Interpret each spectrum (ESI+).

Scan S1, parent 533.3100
97.0650(0.271)[C6H9O+] 99.0442(0.282)[C5H7O2+] 109.1012(0.340)[C8H13+] 113.0596(0.337)[C6H9O2+] 117.0312(0.596)[C6H6NaO+] 121.1011(0.273)[C9H13+] 123.0416(0.270)[C5H8NaO2+] 123.0806(0.353)[C8H11O+] 133.0861(0.304) 181.0835(0.226)[C8H14NaO3+] 255.1208(0.219)[C11H20NaO5+] 375.1962(1.000) 421.1775(0.229) 445.3693(0.255) 473.3622(0.413) 515.3596(0.240) 515.4146(0.498) 533.3086(0.519)[precursor]
Interpretation: Best ion formula, uncertain: C28H46NaO8+. This scan alone may not settle the call. Observed at 437 s.

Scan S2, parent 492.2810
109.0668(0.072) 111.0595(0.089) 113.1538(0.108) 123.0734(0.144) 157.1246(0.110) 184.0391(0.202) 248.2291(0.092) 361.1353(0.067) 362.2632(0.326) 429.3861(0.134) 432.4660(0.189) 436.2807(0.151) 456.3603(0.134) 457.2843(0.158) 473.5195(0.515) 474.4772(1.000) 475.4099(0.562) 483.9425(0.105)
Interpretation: Best ion formula, uncertain: C23H42NO10+. This scan alone may not settle the call. Much of the strong signal is not assigned to this ion. Observed at 441 s.

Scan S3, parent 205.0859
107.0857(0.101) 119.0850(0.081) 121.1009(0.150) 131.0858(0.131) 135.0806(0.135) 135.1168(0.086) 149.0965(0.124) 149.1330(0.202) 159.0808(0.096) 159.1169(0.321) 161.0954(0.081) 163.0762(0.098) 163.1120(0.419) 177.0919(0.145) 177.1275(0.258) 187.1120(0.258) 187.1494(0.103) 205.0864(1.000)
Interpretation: Best ion formula, uncertain: C12H13O3+. This scan alone may not settle the call. Observed at 444 s.

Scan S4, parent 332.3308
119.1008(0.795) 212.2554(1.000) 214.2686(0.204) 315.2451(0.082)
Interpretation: Best ion formula, uncertain: C23H42N+. This scan alone may not settle the call. Much of the strong signal is not assigned to this ion. Observed at 447 s.

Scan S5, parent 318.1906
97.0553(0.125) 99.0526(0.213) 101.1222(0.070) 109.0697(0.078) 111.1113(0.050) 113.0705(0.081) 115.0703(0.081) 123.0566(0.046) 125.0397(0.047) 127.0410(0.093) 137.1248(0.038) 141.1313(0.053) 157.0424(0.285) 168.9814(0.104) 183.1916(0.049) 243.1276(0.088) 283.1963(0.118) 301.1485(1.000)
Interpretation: Ion formula C15H28NO6+; adduct and structure open. This scan alone may not settle the call. Much of the strong signal is not assigned to this ion. Observed at 448 s.

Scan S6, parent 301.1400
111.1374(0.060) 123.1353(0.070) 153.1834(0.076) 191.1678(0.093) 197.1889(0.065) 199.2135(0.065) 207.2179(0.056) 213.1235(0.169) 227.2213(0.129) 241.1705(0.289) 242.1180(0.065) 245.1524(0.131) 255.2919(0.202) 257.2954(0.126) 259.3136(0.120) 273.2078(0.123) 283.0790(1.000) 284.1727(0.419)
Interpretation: Ion formula C16H22NaO4+; adduct and structure open. Another ion of the same compound would help confirm this. Much of the strong signal is not assigned to this ion. Observed at 456 s.

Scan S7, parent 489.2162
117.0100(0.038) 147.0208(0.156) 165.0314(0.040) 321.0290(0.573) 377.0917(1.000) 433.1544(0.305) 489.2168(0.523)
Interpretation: Tentative formulas, best first: C23H39O7P2+ 0.32. Neutral losses: C4H8 to 433.1544. Observed at 456 s.

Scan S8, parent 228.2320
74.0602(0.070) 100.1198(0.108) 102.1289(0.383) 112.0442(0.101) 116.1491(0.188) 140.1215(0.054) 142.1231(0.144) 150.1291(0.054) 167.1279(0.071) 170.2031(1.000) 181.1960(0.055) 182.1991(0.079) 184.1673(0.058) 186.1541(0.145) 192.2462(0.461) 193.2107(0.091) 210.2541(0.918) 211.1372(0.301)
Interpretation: Best ion formula, uncertain: C14H30NO+. Much of the strong signal is not assigned to this ion. Observed at 461 s.

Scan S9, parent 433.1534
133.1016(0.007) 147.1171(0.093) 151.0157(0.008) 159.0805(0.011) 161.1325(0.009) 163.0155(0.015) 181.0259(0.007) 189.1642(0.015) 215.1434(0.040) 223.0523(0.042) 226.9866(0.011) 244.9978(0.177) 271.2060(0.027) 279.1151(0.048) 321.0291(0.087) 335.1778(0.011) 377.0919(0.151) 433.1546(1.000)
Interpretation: Tentative formulas, best first: C24H27NaO4P+ 0.12. Neutral losses: C4H8 to 377.0919. By mass alone: 161.1325 C12H17+, 147.1171 C11H15+. Observed at 463 s.

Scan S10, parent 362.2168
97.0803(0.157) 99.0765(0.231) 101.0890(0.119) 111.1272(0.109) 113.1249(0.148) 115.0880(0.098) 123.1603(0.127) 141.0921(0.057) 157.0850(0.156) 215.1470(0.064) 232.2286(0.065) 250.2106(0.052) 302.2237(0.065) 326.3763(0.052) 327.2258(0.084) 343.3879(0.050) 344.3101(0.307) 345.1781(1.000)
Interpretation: Ion formula C17H32NO7+; adduct and structure open. This scan alone may not settle the call. Much of the strong signal is not assigned to this ion. Observed at 465 s.

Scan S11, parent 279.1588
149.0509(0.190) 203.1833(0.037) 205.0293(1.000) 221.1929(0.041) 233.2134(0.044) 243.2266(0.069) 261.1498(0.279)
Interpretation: Ion formula C16H23O4+; adduct and structure open. This scan alone may not settle the call. Much of the strong signal is not assigned to this ion. Observed at 468 s.

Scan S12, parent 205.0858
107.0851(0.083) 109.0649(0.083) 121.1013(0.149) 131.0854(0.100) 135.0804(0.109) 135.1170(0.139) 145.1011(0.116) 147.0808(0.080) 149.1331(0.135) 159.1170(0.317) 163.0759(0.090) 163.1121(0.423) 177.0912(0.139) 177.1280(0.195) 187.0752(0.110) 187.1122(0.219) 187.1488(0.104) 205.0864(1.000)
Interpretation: Best ion formula, uncertain: C12H13O3+. This scan alone may not settle the call. Observed at 468 s.

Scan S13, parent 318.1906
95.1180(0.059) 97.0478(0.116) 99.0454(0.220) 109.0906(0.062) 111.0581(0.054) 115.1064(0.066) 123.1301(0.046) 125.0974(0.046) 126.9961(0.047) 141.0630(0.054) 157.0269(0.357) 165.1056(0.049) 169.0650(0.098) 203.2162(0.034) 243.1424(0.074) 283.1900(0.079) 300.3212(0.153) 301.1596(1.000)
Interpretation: Ion formula C15H28NO6+; adduct and structure open. This scan alone may not settle the call. Observed at 472 s.

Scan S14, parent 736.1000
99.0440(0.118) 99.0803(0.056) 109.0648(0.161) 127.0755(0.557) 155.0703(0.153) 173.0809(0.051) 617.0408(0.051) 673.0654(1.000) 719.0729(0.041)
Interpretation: Tentative formulas, best first: C30H26NO21+ 0.20. By mass alone: 155.0703 C8H11O3+, 127.0755 C7H11O2+, 109.0648 C7H9O+, 99.0803 C6H11O+, 99.0440 C5H7O2+. Observed at 477 s.

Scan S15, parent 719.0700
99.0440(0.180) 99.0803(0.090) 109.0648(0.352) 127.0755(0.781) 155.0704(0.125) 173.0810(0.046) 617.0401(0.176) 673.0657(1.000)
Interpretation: Tentative formulas, best first: C30H23O21+ 0.74; C28H24NaO21+ 0.10. If right, neutral C30H22O21, [M+H]+. If C30H23O21+: fragment formulas: 673.0657 C29H21O19+, 617.0401 C26H17O18+, 155.0704 C8H11O3+, 127.0755 C7H11O2+, 109.0648 C7H9O+, 99.0803 C6H11O+, 99.0440 C5H7O2+. Neutral losses: CH2O2 to 673.0657. Observed at 479 s.

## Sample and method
Organism: Homo sapiens
MS platform: LTQ Orbitrap Velos
Preparation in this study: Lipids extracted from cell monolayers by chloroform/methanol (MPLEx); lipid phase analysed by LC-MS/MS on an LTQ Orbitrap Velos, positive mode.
Sample metadata: extract: chloroform/methanol lipid phase (MPLEx); time: 48 h; material: hepatocarcinoma cell line cells; method: lipidomics LC-MS/MS positive mode, LTQ Orbitrap Velos; treatment: mock infection (no virus)
Data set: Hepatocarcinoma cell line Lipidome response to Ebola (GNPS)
